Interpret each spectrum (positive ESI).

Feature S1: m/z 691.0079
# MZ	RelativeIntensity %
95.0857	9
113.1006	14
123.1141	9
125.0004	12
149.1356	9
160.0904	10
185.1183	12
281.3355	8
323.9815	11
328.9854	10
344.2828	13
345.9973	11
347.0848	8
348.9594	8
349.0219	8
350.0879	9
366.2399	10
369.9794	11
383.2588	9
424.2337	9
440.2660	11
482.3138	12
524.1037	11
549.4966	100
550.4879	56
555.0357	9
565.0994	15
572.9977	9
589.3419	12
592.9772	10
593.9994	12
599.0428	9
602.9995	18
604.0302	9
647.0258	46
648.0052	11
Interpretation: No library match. Formula: undetermined. Mass differences fit HNCO to 648.0052. Fragments with one fitting formula: 95.0857 C7H11+. Retention time: 8.2 min.

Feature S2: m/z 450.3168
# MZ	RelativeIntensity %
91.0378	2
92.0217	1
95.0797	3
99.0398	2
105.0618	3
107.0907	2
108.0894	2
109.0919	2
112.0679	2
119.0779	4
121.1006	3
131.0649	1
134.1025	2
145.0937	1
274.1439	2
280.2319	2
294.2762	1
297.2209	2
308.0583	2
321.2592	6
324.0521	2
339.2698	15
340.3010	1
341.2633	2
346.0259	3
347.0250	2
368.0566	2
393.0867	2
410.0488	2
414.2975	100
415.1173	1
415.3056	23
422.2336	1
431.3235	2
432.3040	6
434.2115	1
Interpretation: Tentative composition C26H44NO5+. Another ion of the same compound would help confirm this. Estimated probability 0.55. Retention time: 8.4 min.
Peak assignments: 414.2975 C26H40NO3+ loss of 2 H2O; 415.3056 C26H41NO3+•

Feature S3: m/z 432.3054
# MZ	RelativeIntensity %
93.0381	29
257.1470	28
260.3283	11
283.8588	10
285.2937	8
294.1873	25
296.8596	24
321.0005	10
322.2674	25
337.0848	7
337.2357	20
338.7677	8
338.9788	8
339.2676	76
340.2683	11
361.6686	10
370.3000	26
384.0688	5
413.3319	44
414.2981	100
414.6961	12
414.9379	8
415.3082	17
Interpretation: Tentative composition C26H42NO4+. Retention time: 8.4 min.

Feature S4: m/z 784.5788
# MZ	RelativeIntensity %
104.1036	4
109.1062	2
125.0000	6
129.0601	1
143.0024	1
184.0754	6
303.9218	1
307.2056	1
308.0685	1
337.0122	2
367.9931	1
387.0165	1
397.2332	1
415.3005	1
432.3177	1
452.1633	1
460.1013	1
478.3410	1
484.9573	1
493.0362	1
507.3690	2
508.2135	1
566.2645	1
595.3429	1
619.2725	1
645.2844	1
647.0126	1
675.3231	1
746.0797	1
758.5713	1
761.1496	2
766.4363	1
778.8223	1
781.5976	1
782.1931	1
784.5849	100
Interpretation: A weak lead: PC 36:3, C44H82NO8P, [M+H]+. Retention time: 8.5 min.

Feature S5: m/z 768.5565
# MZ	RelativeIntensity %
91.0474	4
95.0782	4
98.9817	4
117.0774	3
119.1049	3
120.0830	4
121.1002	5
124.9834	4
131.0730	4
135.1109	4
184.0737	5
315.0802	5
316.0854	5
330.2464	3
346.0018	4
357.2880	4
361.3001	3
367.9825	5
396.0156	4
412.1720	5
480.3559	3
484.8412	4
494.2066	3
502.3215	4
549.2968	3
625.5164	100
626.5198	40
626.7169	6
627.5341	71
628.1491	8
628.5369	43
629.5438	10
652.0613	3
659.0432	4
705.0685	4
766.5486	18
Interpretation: Tentative composition C43H78NO10+. Estimated probability 0.60. Retention time: 8.5 min.
Peak assignments: 121.1002 C9H13+; 184.0737 C12H10NO+; 625.5164 C41H69O4+; 627.5341 C41H71O4+; 628.5369 C41H72O4+•; 629.5438 C41H73O4+

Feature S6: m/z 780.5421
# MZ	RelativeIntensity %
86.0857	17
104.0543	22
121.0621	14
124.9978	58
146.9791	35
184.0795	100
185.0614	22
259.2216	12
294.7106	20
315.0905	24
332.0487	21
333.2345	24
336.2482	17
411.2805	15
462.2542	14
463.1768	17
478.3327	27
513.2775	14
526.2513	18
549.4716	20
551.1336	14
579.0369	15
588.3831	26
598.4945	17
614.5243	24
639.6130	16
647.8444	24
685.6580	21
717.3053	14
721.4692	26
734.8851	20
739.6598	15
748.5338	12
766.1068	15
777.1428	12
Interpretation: Tentative composition C44H79NO8P+. A better scan would help confirm this. Retention time: 8.6 min.

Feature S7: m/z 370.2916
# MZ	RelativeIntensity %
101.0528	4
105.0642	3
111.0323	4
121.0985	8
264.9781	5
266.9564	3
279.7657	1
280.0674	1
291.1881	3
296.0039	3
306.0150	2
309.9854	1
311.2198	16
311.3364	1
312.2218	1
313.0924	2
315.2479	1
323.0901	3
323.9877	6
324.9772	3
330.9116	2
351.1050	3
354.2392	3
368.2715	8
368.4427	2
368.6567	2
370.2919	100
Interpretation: Tentative composition C21H40NO4+. Retention time: 8.7 min.

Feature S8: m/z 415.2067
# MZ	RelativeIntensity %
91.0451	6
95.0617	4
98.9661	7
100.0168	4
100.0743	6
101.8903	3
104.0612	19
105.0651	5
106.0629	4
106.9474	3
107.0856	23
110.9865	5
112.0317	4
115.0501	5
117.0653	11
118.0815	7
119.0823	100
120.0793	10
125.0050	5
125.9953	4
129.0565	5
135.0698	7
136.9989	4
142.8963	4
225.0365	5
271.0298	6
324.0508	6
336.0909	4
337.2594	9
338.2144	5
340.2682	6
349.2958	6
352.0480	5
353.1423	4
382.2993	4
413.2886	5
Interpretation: Tentative composition C22H32NaO6+. Estimated probability 0.69. Retention time: 8.8 min.
Peak assignments: 104.0612 C8H8+•; 107.0856 C8H11+; 225.0365 C8H10NaO6+

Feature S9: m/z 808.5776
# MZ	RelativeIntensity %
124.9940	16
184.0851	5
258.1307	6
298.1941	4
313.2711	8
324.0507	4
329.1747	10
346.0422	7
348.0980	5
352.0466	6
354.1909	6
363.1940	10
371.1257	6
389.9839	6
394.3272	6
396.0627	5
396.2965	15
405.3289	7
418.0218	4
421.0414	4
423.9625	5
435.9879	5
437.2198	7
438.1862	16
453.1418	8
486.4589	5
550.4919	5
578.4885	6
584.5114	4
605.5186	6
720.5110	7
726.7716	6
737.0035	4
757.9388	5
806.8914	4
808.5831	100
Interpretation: Tentative composition C46H83NO8P+. A better scan would help confirm this. Retention time: 8.8 min.

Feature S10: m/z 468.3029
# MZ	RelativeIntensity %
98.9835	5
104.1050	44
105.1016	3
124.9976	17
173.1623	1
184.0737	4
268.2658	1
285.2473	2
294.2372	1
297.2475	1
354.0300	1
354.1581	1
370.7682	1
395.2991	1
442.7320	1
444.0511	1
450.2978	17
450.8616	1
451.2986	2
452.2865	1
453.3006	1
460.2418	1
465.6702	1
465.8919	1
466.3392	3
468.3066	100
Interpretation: Tentative composition C22H47NO7P+. A better scan would help confirm this. Retention time: 9.0 min.

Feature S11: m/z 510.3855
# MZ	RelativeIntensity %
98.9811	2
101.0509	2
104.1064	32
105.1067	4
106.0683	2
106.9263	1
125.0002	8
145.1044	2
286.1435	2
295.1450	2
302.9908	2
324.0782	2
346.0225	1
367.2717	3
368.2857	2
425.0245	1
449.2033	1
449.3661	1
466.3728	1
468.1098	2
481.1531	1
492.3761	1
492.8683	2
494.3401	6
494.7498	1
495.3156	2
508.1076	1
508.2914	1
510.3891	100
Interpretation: A weak lead: LPC O-18:0, C26H56NO6P, [M+H]+. Estimated probability 0.58. Retention time: 9.0 min.
Peak assignments: 104.1064 C5H14NO+; 510.3891 C26H57NO6P+ (precursor)

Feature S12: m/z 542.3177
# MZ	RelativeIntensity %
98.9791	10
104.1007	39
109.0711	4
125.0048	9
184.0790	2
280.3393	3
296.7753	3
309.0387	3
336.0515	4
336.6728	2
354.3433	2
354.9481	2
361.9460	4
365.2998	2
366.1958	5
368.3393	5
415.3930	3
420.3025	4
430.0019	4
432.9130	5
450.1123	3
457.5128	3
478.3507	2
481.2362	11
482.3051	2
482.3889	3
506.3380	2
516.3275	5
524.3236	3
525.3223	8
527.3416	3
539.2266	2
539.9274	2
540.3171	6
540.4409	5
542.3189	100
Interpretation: Ion formula C28H49NO7P+; adduct and structure open. A better scan would help confirm this. Retention time: 9.0 min.

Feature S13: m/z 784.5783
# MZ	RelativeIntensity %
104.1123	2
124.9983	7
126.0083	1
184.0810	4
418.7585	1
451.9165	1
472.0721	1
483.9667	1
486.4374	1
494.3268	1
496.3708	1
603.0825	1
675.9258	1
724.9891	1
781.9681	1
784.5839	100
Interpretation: Tentative composition C44H83NO8P+. Retention time: 9.1 min.

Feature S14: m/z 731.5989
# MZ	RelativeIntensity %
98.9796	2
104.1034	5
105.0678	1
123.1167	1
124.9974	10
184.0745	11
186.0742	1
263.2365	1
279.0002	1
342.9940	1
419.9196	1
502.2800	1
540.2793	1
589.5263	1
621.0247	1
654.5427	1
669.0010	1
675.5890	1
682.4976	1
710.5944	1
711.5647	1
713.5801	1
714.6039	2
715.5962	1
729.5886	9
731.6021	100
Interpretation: Tentative composition C41H84N2O6P+. Estimated probability 0.85. Retention time: 9.1 min.
Peak assignments: 123.1167 C9H15+; 124.9974 C4HN2O3+; 184.0745 C12H10NO+; 263.2365 C18H31O+; 589.5263 C35H74O4P+; 731.6021 C41H84N2O6P+ (precursor)

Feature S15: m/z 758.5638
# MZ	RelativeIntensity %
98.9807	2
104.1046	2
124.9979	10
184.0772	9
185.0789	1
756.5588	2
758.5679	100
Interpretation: Tentative composition C42H81NO8P+. The call may need more than this one scan. Retention time: 9.1 min.

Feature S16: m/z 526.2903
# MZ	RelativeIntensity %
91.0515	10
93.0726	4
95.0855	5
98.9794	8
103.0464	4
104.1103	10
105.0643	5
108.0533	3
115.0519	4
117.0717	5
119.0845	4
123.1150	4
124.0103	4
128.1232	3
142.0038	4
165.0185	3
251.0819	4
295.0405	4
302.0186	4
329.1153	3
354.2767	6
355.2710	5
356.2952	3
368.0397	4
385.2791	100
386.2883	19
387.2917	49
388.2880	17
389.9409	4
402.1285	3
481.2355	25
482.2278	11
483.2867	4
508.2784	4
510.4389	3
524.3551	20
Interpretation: Tentative composition C27H45NO7P+. Retention time: 9.2 min.

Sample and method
Organism or sample type: Homo sapiens
Acquired on: micrOTOF-Q II
Dataset: Study on the metabolomics and lipidomics approach of cells infected by SARS-CoV-2 virus
Repository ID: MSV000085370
